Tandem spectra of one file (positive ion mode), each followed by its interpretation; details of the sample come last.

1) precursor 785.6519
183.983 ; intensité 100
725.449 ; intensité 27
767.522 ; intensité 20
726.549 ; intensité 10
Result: Best ion formula, uncertain: C45H90N2O6P+. Much of the strong signal is not assigned to this ion. Eluted at 1354 s.

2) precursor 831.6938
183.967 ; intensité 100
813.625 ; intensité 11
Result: Best ion formula, uncertain: C47H96N2O7P+. A better scan would help confirm this. Eluted at 1354 s.

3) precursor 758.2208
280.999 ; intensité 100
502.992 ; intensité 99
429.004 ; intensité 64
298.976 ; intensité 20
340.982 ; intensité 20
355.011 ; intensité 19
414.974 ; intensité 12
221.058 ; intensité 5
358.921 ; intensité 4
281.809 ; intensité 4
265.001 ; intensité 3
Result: Reads as siloxane background ion. A better scan would help confirm this. Eluted at 1354 s.

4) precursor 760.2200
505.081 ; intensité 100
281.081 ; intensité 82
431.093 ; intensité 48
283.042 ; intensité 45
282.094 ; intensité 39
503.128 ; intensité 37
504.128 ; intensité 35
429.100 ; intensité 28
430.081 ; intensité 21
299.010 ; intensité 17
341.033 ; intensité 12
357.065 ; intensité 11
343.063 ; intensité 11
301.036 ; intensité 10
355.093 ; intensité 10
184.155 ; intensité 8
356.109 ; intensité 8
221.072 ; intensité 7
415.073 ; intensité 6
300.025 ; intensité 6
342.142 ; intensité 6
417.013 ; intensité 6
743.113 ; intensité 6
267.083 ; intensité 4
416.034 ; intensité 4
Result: Reads as siloxane background ion. A better scan would help confirm this. Eluted at 1356 s.

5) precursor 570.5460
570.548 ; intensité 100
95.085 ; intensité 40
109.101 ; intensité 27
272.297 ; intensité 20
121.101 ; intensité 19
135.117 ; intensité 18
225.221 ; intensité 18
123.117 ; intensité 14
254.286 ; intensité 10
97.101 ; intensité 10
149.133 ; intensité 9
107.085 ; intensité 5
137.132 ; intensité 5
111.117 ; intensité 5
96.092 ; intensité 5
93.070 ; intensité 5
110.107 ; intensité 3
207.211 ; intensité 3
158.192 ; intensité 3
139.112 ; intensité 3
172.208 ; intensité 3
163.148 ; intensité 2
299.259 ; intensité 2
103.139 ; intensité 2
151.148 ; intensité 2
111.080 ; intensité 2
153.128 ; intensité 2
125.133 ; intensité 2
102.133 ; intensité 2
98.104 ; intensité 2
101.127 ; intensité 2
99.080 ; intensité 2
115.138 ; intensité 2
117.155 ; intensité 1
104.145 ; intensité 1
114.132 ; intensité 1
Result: Small ions: 163.148 C12H19+, 151.148 C11H19+, 149.133 C11H17+, 139.112 C9H15O+, 137.132 C10H17+, 135.117 C10H15+, 123.117 C9H15+, 121.101 C9H13+, 111.117 C8H15+, 109.101 C8H13+, 107.085 C8H11+, 97.101 C7H13+, 95.085 C7H11+, 93.070 C7H9+. Eluted at 1358 s.

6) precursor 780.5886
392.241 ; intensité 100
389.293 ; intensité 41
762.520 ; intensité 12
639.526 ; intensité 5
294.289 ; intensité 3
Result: Best ion formula, uncertain: C45H83NO7P+. Eluted at 1362 s.

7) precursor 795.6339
612.570 ; intensité 100
736.562 ; intensité 36 [C41H80NNaO6P+ (loss of C3H9N)]
146.982 ; intensité 13 [C2H5NaO4P+]
Result: Ion C44H89N2NaO6P+, likely [M+Na]+ of C44H89N2O6P; structure open. Eluted at 1362 s.

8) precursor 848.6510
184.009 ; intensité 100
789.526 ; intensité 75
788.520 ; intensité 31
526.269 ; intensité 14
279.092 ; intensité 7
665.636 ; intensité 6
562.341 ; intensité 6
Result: The ion is C50H91NO7P+. A better scan would help confirm this. Much of the strong signal is not assigned to this ion. Eluted at 1365 s.

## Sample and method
Source: Homo sapiens
MS platform: LTQ Velos ETD
Material: blood plasma
Clinical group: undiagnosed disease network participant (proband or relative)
Method: LC-MS/MS lipidomics, positive mode
Dataset: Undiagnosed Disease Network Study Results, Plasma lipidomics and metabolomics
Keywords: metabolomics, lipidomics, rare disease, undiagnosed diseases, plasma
